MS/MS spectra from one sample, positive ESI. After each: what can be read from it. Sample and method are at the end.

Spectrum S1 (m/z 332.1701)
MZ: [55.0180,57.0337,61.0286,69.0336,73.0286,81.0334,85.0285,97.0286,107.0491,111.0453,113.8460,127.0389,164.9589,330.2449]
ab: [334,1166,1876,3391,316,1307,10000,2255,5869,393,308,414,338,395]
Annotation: Tentatively OCCCc1ccc(OC2OC(CO)C(O)C(O)C2O)cc1 or a related isomer (C15H22O7, [M+NH4]+).
Ranked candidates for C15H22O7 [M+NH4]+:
24% OCCCc1ccc(OC2OC(CO)C(O)C(O)C2O)cc1
4% OCC1OC(OCCCc2ccc(O)cc2)C(O)C(O)C1O
72% none of these
Peaks:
m/z 127.0389 C6H7O3+
m/z 107.0491 C7H7O+
m/z 97.0286 C5H5O2+
m/z 85.0285 C4H5O2+
m/z 81.0334 C5H5O+
m/z 69.0336 C4H5O+
m/z 61.0286 C2H5O2+
m/z 57.0337 C3H5O+

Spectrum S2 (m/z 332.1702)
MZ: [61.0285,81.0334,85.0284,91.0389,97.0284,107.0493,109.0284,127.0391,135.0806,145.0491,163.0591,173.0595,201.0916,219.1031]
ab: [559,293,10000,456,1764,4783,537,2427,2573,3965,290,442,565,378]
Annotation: Tentatively OCCCc1ccc(OC2OC(CO)C(O)C(O)C2O)cc1 or a related isomer (C15H22O7, [M+NH4]+).
Ranked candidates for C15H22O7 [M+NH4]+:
24% OCCCc1ccc(OC2OC(CO)C(O)C(O)C2O)cc1
4% OCC1OC(OCCCc2ccc(O)cc2)C(O)C(O)C1O
72% none of these
Peaks:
m/z 201.0916 C13H13O2+
m/z 173.0595 C11H9O2+
m/z 145.0491 C6H9O4+
m/z 135.0806 C9H11O+
m/z 127.0391 C6H7O3+
m/z 109.0284 C6H5O2+
m/z 107.0493 C7H7O+
m/z 97.0284 C5H5O2+
m/z 91.0389 C3H7O3+
m/z 85.0284 C4H5O2+
m/z 61.0285 C2H5O2+

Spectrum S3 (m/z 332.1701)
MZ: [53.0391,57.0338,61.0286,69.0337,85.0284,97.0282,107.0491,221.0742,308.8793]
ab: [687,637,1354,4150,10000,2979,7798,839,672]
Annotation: Tentatively OCCCc1ccc(OC2OC(CO)C(O)C(O)C2O)cc1 or a related isomer (C15H22O7, [M+NH4]+).
Ranked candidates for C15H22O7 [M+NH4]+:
23% OCCCc1ccc(OC2OC(CO)C(O)C(O)C2O)cc1
4% OCC1OC(OCCCc2ccc(O)cc2)C(O)C(O)C1O
73% none of these
Peaks:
m/z 107.0491 C7H7O+
m/z 97.0282 C5H5O2+
m/z 85.0284 C4H5O2+
m/z 69.0337 C4H5O+
m/z 61.0286 C2H5O2+
m/z 57.0338 C3H5O+
m/z 53.0391 C4H5+

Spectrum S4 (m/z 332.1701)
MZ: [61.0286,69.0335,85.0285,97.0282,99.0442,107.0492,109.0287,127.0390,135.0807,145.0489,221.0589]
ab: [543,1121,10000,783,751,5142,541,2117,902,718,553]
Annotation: Tentatively OCCCc1ccc(OC2OC(CO)C(O)C(O)C2O)cc1 or a related isomer (C15H22O7, [M+NH4]+).
Ranked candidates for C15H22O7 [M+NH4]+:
24% OCCCc1ccc(OC2OC(CO)C(O)C(O)C2O)cc1
4% OCC1OC(OCCCc2ccc(O)cc2)C(O)C(O)C1O
72% none of these
Peaks:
m/z 145.0489 C6H9O4+
m/z 135.0807 C9H11O+
m/z 127.0390 C6H7O3+
m/z 109.0287 C6H5O2+
m/z 107.0492 C7H7O+
m/z 99.0442 C5H7O2+
m/z 97.0282 C5H5O2+
m/z 85.0285 C4H5O2+
m/z 69.0335 C4H5O+
m/z 61.0286 C2H5O2+

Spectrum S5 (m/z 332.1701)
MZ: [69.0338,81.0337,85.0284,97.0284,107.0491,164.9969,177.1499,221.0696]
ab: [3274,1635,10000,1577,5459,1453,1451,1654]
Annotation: Tentatively OCCCc1ccc(OC2OC(CO)C(O)C(O)C2O)cc1 or a related isomer (C15H22O7, [M+NH4]+).
Ranked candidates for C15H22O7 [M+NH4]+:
23% OCCCc1ccc(OC2OC(CO)C(O)C(O)C2O)cc1
4% OCC1OC(OCCCc2ccc(O)cc2)C(O)C(O)C1O
73% none of these
Peaks:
m/z 107.0491 C7H7O+
m/z 97.0284 C5H5O2+
m/z 85.0284 C4H5O2+
m/z 81.0337 C5H5O+
m/z 69.0338 C4H5O+

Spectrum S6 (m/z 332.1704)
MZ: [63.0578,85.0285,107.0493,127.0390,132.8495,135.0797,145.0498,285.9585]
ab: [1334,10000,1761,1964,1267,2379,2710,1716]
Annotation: Ion formula probably C15H26NO7+.
Ranked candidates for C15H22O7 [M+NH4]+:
20% OCCCc1ccc(OC2OC(CO)C(O)C(O)C2O)cc1
12% COc1ccc(CCOC2OC(CO)C(O)C(O)C2O)cc1
10% OCC1OC(OCCCc2ccc(O)cc2)C(O)C(O)C1O
7% Cc1cc(O)cc(CCOC2OC(CO)C(O)C(O)C2O)c1
5% Cc1cc(CCO)cc(OC2OC(CO)C(O)C(O)C2O)c1
46% none of these
Peaks:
m/z 145.0498 C6H9O4+
m/z 135.0797 C9H11O+
m/z 127.0390 C6H7O3+
m/z 107.0493 C7H7O+
m/z 85.0285 C4H5O2+

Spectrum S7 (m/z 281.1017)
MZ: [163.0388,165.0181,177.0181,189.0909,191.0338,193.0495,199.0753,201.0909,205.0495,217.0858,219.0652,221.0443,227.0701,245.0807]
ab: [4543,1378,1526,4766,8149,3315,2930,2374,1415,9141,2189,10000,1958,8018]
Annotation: Tentatively CC(O)CC(O)Cc1cc2cc(O)cc(O)c2c(=O)o1 (C14H16O6, [M+H]+).
Ranked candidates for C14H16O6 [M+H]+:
60% CC(O)CC(O)Cc1cc2cc(O)cc(O)c2c(=O)o1
40% none of these
Peaks:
m/z 245.0807 C14H13O4+
m/z 227.0701 C14H11O3+
m/z 221.0443 C11H9O5+
m/z 219.0652 C12H11O4+
m/z 217.0858 C13H13O3+
m/z 205.0495 C11H9O4+
m/z 201.0909 C13H13O2+
m/z 199.0753 C13H11O2+
m/z 193.0495 C10H9O4+
m/z 191.0338 C10H7O4+
m/z 189.0909 C12H13O2+
m/z 177.0181 C9H5O4+
m/z 165.0181 C8H5O4+
m/z 163.0388 C9H7O3+

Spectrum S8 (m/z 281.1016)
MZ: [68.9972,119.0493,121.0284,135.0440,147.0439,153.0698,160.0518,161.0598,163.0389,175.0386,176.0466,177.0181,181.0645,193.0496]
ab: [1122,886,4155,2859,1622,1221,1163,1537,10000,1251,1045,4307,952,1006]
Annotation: Tentatively CC(O)CC(O)Cc1cc2cc(O)cc(O)c2c(=O)o1 or a related isomer (C14H16O6, [M+H]+). Likely class: Isocoumarins and derivatives.
Ranked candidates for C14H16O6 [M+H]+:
21% CC(O)CC(O)Cc1cc2cc(O)cc(O)c2c(=O)o1
79% none of these
Peaks:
m/z 193.0496 C10H9O4+
m/z 181.0645 C13H9O+
m/z 177.0181 C9H5O4+
m/z 176.0466 C10H8O3+•
m/z 175.0386 C10H7O3+
m/z 163.0389 C9H7O3+
m/z 161.0598 C10H9O2+
m/z 160.0518 C10H8O2+•
m/z 153.0698 C12H9+
m/z 147.0439 C9H7O2+
m/z 135.0440 C8H7O2+
m/z 121.0284 C7H5O2+
m/z 119.0493 C8H7O+
m/z 68.9972 C3HO2+

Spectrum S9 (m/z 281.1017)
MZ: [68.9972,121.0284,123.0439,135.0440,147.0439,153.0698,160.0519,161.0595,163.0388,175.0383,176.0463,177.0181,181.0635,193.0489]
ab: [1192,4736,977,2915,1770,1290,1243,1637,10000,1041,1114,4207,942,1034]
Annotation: Tentatively CC(O)CC(O)Cc1cc2cc(O)cc(O)c2c(=O)o1 or a related isomer (C14H16O6, [M+H]+). Likely class: Isocoumarins and derivatives.
Ranked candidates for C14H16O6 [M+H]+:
21% CC(O)CC(O)Cc1cc2cc(O)cc(O)c2c(=O)o1
79% none of these
Peaks:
m/z 193.0489 C10H9O4+
m/z 177.0181 C9H5O4+
m/z 176.0463 C10H8O3+•
m/z 175.0383 C10H7O3+
m/z 163.0388 C9H7O3+
m/z 161.0595 C10H9O2+
m/z 160.0519 C10H8O2+•
m/z 153.0698 C12H9+
m/z 147.0439 C9H7O2+
m/z 135.0440 C8H7O2+
m/z 123.0439 C7H7O2+
m/z 121.0284 C7H5O2+
m/z 68.9972 C3HO2+

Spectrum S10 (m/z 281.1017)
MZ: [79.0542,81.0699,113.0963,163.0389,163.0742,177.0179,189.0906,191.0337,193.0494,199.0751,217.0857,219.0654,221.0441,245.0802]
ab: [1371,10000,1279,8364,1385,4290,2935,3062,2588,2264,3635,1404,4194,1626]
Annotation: Tentatively CC(O)CC(O)Cc1cc2cc(O)cc(O)c2c(=O)o1 or a related isomer (C14H16O6, [M+H]+).
Ranked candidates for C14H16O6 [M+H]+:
19% CC(O)CC(O)Cc1cc2cc(O)cc(O)c2c(=O)o1
81% none of these
Peaks:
m/z 245.0802 C14H13O4+
m/z 221.0441 C11H9O5+
m/z 219.0654 C12H11O4+
m/z 217.0857 C13H13O3+
m/z 199.0751 C13H11O2+
m/z 193.0494 C10H9O4+
m/z 191.0337 C10H7O4+
m/z 189.0906 C12H13O2+
m/z 177.0179 C9H5O4+
m/z 163.0389 C9H7O3+
m/z 113.0963 C7H13O+
m/z 81.0699 C6H9+
m/z 79.0542 C6H7+

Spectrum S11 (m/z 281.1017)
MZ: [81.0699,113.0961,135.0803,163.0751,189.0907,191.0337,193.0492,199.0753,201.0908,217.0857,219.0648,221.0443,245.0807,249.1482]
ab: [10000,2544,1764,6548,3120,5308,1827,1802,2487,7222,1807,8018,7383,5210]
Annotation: Tentatively CC(O)CC(O)Cc1cc2cc(O)cc(O)c2c(=O)o1 or a related isomer (C14H16O6, [M+H]+).
Ranked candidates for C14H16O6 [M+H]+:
36% CC(O)CC(O)Cc1cc2cc(O)cc(O)c2c(=O)o1
64% none of these
Peaks:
m/z 245.0807 C14H13O4+
m/z 221.0443 C11H9O5+
m/z 219.0648 C12H11O4+
m/z 217.0857 C13H13O3+
m/z 201.0908 C13H13O2+
m/z 199.0753 C13H11O2+
m/z 193.0492 C10H9O4+
m/z 191.0337 C10H7O4+
m/z 189.0907 C12H13O2+
m/z 163.0751 C10H11O2+
m/z 135.0803 C9H11O+
m/z 113.0961 C7H13O+
m/z 81.0699 C6H9+

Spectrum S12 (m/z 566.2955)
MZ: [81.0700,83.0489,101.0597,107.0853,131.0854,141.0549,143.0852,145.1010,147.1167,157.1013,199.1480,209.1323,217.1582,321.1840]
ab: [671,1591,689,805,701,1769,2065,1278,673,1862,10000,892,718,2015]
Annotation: Tentatively CC1CC(O)C2(O)OC3CC4(C=O)C(CCC5C4CCC4(C)C(C6=CC(=O)OC6)CC(O)C54O)CC3OC2O1 or a related isomer (C29H40O10, [M+NH4]+).
Peaks:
m/z 217.1582 C15H21O+
m/z 209.1323 C16H17+
m/z 199.1480 C15H19+
m/z 157.1013 C12H13+
m/z 147.1167 C11H15+
m/z 145.1010 C11H13+
m/z 143.0852 C11H11+
m/z 141.0549 C7H9O3+
m/z 131.0854 C10H11+
m/z 107.0853 C8H11+
m/z 101.0597 C5H9O2+
m/z 83.0489 C5H7O+
m/z 81.0700 C6H9+

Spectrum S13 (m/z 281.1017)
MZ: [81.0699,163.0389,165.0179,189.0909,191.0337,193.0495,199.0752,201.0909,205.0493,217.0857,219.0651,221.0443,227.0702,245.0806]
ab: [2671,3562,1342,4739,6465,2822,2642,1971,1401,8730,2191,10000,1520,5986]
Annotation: Tentatively CC(O)CC(O)Cc1cc2cc(O)cc(O)c2c(=O)o1 (C14H16O6, [M+H]+).
Ranked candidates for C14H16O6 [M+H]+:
60% CC(O)CC(O)Cc1cc2cc(O)cc(O)c2c(=O)o1
40% none of these
Peaks:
m/z 245.0806 C14H13O4+
m/z 227.0702 C14H11O3+
m/z 221.0443 C11H9O5+
m/z 219.0651 C12H11O4+
m/z 217.0857 C13H13O3+
m/z 205.0493 C11H9O4+
m/z 201.0909 C13H13O2+
m/z 199.0752 C13H11O2+
m/z 193.0495 C10H9O4+
m/z 191.0337 C10H7O4+
m/z 189.0909 C12H13O2+
m/z 165.0179 C8H5O4+
m/z 163.0389 C9H7O3+
m/z 81.0699 C6H9+

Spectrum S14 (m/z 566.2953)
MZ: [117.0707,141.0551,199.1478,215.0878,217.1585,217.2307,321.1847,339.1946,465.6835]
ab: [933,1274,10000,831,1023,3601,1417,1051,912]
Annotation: Likely formula C29H40O10 ([M+NH4]+, ion C29H44NO10+). This scan alone may not settle the call.
Peaks:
m/z 339.1946 C22H27O3+
m/z 217.1585 C15H21O+
m/z 199.1478 C15H19+
m/z 141.0551 C7H9O3+
m/z 117.0707 C9H9+

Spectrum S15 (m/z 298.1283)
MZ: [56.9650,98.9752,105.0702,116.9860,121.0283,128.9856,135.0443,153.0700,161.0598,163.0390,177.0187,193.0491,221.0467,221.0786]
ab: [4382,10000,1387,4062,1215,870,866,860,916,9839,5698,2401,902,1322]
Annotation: Composition C14H20NO6+; not identified further. This scan alone may not settle the call. Much of the strong signal is not assigned to this ion.
